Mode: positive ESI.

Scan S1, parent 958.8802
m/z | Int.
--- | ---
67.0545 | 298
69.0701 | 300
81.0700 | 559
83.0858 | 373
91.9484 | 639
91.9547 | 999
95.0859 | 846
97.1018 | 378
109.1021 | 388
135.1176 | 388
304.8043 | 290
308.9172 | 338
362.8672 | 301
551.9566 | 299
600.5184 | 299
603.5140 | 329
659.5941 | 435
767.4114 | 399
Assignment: Composition C61H116NO6+; not identified further. RT 21.9 min. Collision energy 27.5.
Peak assignments: 659.5941 C43H79O4+; 600.5184 C35H70NO6+; 135.1176 C10H15+; 109.1021 C8H13+; 97.1018 C7H13+; 95.0859 C7H11+; 83.0858 C6H11+; 81.0700 C6H9+; 69.0701 C5H9+; 67.0545 C5H7+

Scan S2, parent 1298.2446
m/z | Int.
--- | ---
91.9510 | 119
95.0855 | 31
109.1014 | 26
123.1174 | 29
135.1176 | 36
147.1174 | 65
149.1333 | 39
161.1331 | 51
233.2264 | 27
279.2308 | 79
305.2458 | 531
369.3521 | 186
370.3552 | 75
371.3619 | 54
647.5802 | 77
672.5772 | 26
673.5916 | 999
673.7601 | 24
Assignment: Small ions: 161.1331 C12H17+, 147.1174 C11H15+. The spectrum may be mixed. RT 22.1 min. Collision energy 27.5.

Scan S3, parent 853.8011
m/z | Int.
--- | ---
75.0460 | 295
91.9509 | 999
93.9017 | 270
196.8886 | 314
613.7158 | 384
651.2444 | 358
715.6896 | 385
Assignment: Best ion formula, uncertain: C55H106NaO4+. This ion alone may not settle the call. Some main peaks are unassigned, so the spectrum may be mixed. RT 22.2 min. Collision energy 27.5.

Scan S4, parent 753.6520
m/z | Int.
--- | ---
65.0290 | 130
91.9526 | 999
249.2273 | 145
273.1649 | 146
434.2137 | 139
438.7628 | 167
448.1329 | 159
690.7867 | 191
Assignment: Best ion formula, uncertain: C51H86NaO2+. This ion alone may not settle the call. Some main peaks are unassigned, so the spectrum may be mixed. RT 22.4 min. Collision energy 27.5.

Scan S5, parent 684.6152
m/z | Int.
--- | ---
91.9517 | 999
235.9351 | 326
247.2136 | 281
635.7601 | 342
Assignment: Likely inorganic or metal-containing ion. RT 25.7 min. Collision energy 27.5.

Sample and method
Species: Mus musculus
Acquired on: Thermo Q Exactive Orbitrap
Study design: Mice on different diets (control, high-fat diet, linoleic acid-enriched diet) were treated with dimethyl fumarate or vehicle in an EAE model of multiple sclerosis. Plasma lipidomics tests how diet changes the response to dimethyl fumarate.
Material: blood plasma
Medium: linoleic acid-enriched diet
Treatment: vehicle
Run details: diet: LA; sample source: Plasma
Study: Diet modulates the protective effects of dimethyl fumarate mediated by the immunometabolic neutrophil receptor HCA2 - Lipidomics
